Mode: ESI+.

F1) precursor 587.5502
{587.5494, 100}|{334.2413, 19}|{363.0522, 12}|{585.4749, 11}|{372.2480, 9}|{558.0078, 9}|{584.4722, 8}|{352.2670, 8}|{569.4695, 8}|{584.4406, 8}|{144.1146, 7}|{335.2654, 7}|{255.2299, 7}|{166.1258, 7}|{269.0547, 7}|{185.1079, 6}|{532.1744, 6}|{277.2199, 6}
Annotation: Ion formula probably C36H72N2NaO2+. Another ion of the same compound would help confirm this. Elutes at 9.0 min.

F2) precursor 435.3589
{98.9831, 100} <H4O4P+>|{433.2969, 15}|{197.0061, 8}|{179.9945, 7}|{177.1599, 7}|{268.0876, 7}|{187.1461, 7}|{267.1711, 7} <C12H28O4P+>|{179.0036, 6}|{287.3306, 6}|{194.9968, 6}|{367.1841, 5}|{116.9939, 5}|{247.0083, 5}|{180.9828, 5}|{181.1448, 5}|{401.3409, 5}|{244.1175, 4}
Annotation: Tentatively Tris(2-ethylhexyl)phosphate, CCCCC(CC)COP(=O)(OCC(CC)CCCC)OCC(CC)CCCC (C24H51O4P, [M+H]+). Class: Organic phosphoric acids and derivatives. Elutes at 8.8 min.
Candidates for C24H51O4P [M+H]+, with the chance of each: Tris(2-ethylhexyl)phosphate, CCCCC(CC)COP(=O)(OCC(CC)CCCC)OCC(CC)CCCC, p=63% | dodecyl dihexyl phosphate, CCCCCCCCCCCCOP(=O)(OCCCCCC)OCCCCCC, p=8% | trioctyl phosphate, CCCCCCCCOP(=O)(OCCCCCCCC)OCCCCCCCC, p=6% | didodecyl hydrogen phosphate, CCCCCCCCCCCCOP(=O)(O)OCCCCCCCCCCCC, p=3% | none of these, p=20%

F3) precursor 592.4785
{227.2006, 100} <C14H27O2+>|{199.1681, 95} <C12H23O2+>|{255.2292, 61}|{171.1375, 52} <C10H19O2+>|{592.4796, 52} <precursor>|{228.2040, 21}|{256.2383, 19}|{559.4637, 14}|{310.3089, 13} <C20H40NO+>|{352.2546, 13}|{311.2993, 13}|{175.1331, 13} <C9H19O3+>|{339.3235, 12} <C22H43O2+>|{590.4846, 11}|{200.1663, 10}|{334.2447, 10}|{87.0434, 10} <C4H7O2+>|{291.2245, 8}
Annotation: Ion formula probably C32H66NO8+. Another ion of the same compound would help confirm this. Elutes at 8.7 min.

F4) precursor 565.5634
{565.5639, 100} <precursor>|{310.3080, 78} <C20H40NO+>|{282.2782, 68} <C18H36NO+>|{281.2942, 22} <C18H37N2+>|{311.3143, 19}|{309.3265, 14} <C20H41N2+>|{327.3350, 13} <C20H43N2O+>|{283.2809, 11}|{545.4967, 10}|{562.4952, 10}|{120.9999, 9}|{299.3092, 9}|{313.7304, 8}|{562.4528, 8}|{562.3204, 7}|{133.0622, 7}|{459.3945, 7}|{83.0295, 7}
Annotation: Likely N-[2-(hexadecanoylamino)ethyl]octadecanamide, CCCCCCCCCCCCCCCCCC(=O)NCCNC(=O)CCCCCCCCCCCCCCC or a close isomer (C36H72N2O2, [M+H]+). Class: Fatty Acyls. This scan alone may not settle the call. Elutes at 8.9 min.
Candidates for C36H72N2O2 [M+H]+, with the chance of each: N-[2-(hexadecanoylamino)ethyl]octadecanamide, CCCCCCCCCCCCCCCCCC(=O)NCCNC(=O)CCCCCCCCCCCCCCC, p=71% | none of these, p=29%

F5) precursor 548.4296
{265.1050, 100} <C14H17O5+>|{531.4001, 99} <C33H55O5+>|{165.0893, 85}|{532.4011, 36}|{431.3904, 32}|{166.0901, 12}|{546.3738, 12}|{149.0932, 12}|{250.2079, 11}|{266.0993, 11}|{267.1150, 11}|{183.0720, 11}|{153.0873, 10}|{266.1325, 10}|{376.3712, 10}|{97.1000, 8}|{191.9601, 8}|{231.1418, 8}
Annotation: Ion formula probably C33H58NO5+. Class: Prenol lipids. Elutes at 9.2 min.

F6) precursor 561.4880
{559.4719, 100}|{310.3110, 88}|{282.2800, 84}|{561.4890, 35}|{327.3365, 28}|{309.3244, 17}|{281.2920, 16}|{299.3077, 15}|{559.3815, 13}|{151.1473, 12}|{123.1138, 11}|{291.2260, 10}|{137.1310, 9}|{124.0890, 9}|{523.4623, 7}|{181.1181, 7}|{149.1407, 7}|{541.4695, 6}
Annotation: Ion formula probably C36H65O4+. This scan alone may not settle the call. Much of the strong signal is not assigned to this ion. Elutes at 9.0 min.

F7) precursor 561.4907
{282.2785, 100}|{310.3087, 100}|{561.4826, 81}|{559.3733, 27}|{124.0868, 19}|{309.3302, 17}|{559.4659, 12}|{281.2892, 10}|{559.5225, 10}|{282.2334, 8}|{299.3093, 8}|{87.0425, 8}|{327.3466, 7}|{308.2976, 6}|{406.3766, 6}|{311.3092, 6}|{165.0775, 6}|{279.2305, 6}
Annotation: Ion formula probably C36H65O4+. This scan alone may not settle the call. Elutes at 9.1 min.

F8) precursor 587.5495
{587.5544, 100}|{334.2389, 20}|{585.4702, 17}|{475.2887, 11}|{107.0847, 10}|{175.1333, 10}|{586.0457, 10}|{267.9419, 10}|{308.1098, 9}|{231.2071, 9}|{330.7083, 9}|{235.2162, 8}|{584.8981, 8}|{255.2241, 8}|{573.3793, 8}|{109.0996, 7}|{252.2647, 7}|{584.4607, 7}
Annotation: By mass alone: 107.0847 C8H11+. Elutes at 9.0 min.

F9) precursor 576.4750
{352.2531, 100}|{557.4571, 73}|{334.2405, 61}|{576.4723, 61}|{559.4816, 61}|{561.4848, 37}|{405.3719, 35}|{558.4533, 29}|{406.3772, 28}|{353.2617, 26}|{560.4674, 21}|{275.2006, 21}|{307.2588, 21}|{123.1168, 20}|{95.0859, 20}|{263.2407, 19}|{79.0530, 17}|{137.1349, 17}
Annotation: By mass alone: 123.1168 C9H15+, 95.0859 C7H11+. Elutes at 8.8 min.

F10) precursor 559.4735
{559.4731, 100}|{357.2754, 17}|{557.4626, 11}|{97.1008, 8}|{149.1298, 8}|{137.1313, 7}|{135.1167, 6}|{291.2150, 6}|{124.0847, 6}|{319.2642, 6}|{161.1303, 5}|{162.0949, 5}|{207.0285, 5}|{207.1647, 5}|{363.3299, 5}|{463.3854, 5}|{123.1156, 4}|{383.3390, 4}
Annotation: Ion formula probably C36H63O4+. This scan alone may not settle the call. Elutes at 8.9 min.

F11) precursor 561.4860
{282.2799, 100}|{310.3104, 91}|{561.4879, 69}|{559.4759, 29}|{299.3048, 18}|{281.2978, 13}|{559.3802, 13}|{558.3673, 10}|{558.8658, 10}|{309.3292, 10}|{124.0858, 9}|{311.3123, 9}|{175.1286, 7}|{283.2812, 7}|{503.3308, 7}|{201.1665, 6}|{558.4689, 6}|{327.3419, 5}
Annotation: Ion formula probably C36H65O4+. This scan alone may not settle the call. Elutes at 9.1 min.

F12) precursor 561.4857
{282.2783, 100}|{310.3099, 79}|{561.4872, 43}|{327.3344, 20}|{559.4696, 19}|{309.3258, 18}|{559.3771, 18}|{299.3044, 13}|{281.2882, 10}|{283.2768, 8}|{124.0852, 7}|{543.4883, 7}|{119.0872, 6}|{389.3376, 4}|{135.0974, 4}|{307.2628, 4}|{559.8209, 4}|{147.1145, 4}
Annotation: Ion formula probably C36H65O4+. This scan alone may not settle the call. Much of the strong signal is not assigned to this ion. Elutes at 9.1 min.

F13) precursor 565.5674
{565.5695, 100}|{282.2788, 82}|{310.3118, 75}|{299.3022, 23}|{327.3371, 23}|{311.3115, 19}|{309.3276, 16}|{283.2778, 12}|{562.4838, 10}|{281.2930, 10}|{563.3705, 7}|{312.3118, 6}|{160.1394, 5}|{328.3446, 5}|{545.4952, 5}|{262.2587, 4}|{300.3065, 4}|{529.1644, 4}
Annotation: The ion is C36H73N2O2+. This scan alone may not settle the call. Elutes at 8.9 min.

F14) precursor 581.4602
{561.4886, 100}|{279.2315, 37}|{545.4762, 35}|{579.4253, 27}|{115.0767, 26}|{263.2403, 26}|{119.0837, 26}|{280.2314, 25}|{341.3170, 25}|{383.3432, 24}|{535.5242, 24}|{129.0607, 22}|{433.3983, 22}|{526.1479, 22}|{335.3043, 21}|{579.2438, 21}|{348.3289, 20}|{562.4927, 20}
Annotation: Unknown. Elutes at 9.0 min.

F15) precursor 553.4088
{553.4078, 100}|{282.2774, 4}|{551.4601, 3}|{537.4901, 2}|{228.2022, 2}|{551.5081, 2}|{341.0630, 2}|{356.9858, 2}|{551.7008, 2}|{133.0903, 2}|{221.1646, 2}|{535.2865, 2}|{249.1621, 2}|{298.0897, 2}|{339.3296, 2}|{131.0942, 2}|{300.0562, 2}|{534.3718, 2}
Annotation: Ion formula probably C30H58NaO7+. This scan alone may not settle the call. Elutes at 8.8 min.

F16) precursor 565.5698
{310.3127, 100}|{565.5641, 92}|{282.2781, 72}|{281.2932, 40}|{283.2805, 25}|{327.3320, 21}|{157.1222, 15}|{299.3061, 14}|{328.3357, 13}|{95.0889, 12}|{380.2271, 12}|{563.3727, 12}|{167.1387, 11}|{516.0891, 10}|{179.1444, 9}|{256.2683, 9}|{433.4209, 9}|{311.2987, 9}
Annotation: Ion formula probably C36H73N2O2+. This scan alone may not settle the call. Elutes at 8.9 min.

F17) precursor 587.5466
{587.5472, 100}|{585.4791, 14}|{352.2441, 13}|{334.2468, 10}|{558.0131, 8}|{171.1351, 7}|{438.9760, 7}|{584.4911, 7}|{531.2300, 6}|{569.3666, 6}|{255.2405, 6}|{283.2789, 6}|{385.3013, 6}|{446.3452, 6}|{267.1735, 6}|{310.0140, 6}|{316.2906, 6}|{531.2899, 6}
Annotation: Ion formula probably C36H72N2NaO2+. Another ion of the same compound would help confirm this. Elutes at 9.0 min.

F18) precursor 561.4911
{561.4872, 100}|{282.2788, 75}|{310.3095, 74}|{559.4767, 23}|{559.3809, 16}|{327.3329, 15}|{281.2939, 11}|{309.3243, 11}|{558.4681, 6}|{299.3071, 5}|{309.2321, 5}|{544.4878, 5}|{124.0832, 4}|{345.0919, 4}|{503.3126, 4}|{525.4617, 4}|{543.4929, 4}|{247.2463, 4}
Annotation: Ion formula probably C36H65O4+. This scan alone may not settle the call. Elutes at 9.1 min.

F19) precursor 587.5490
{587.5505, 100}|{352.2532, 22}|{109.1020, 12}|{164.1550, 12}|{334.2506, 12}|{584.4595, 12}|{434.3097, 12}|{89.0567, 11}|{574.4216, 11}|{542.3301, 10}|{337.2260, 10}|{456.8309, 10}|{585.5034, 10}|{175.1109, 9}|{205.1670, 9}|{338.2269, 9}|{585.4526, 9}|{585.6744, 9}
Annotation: Ion formula probably C36H72N2NaO2+. Another ion of the same compound would help confirm this. Elutes at 8.9 min.

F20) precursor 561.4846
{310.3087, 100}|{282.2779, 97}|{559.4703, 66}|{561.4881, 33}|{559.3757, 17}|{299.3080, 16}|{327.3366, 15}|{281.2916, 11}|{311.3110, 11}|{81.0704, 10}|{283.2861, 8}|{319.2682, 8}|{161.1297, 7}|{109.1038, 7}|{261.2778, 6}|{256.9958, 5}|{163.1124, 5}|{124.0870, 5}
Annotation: Ion formula probably C36H65O4+. This scan alone may not settle the call. Elutes at 9.0 min.

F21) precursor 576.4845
{227.1994, 100} <C14H27O2+>|{228.2014, 15}|{576.4845, 12} <precursor>|{255.2308, 10} <C16H31O2+>|{475.3503, 7}|{559.4588, 6} <C32H63O7+>|{199.1665, 5}|{117.0900, 5} <C6H13O2+>|{186.1205, 5}|{175.1331, 4} <C9H19O3+>|{560.4713, 4}|{233.1734, 3}|{209.0541, 3}|{256.2356, 3}|{279.2349, 3}|{87.0431, 3}|{137.1072, 3}|{204.1529, 3}
Annotation: Tentatively CCCCCCCCCCCC(=O)OCCOCCOCCOCCOC(=O)CCCCCCCCCCC or a related isomer (C32H62O7, [M+NH4]+). Class: Glycerolipids. Elutes at 9.2 min.
Candidates for C32H62O7 [M+NH4]+, with the chance of each: CCCCCCCCCCCC(=O)OCCOCCOCCOCCOC(=O)CCCCCCCCCCC, p=61% | none of these, p=39%

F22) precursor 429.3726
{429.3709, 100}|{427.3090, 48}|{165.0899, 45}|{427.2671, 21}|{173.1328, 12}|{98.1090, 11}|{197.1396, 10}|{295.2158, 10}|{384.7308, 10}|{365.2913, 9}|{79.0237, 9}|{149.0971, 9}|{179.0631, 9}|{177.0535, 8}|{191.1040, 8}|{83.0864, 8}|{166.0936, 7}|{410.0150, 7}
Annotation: Ion formula probably C29H49O2+. Elutes at 9.1 min.

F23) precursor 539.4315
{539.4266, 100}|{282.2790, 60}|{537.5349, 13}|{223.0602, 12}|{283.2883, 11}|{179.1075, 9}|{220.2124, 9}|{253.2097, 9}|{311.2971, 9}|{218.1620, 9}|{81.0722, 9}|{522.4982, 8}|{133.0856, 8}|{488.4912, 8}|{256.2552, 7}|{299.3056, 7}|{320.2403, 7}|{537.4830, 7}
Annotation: Ion formula probably C32H59O6+. This spectrum alone may not be enough to confirm it. Elutes at 9.2 min.

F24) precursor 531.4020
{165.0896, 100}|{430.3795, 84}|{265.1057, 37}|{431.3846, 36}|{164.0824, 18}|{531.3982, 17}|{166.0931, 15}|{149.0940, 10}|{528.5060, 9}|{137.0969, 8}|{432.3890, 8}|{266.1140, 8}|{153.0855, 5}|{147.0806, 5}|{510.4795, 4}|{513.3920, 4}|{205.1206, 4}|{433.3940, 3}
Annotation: Ion formula probably C33H55O5+. Another ion of the same compound would help confirm this. Elutes at 9.2 min.

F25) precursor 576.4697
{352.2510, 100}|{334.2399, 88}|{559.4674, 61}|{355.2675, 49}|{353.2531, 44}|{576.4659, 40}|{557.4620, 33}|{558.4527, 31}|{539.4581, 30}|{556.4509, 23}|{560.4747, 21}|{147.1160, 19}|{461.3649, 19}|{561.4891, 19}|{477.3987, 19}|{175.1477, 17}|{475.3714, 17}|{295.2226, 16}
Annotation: By mass alone: 147.1160 C11H15+. Elutes at 8.8 min.

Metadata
Sample origin: Homo sapiens
Acquired on: maXis impact HD
Preparation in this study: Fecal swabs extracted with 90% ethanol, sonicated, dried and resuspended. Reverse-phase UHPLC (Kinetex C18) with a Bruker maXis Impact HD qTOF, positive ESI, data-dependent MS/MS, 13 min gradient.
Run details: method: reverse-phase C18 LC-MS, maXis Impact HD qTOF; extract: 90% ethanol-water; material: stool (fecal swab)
Title: American Gut Phase 1 - Metabolomics
